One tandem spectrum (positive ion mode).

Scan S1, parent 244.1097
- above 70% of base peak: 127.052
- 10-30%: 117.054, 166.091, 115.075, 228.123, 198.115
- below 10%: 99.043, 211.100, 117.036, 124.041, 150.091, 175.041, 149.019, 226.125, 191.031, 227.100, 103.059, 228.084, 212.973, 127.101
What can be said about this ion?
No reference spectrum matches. Formula candidates: C11H19NO3P+ 0.28. Eluted at 0.8 min.

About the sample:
Organism or sample type: Homo sapiens
Mass spectrometer: maXis
Study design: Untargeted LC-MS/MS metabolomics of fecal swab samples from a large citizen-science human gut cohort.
Material: feces
Extract: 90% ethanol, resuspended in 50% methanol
Clinical group: healthy
Title: AmericanGut3K dataset
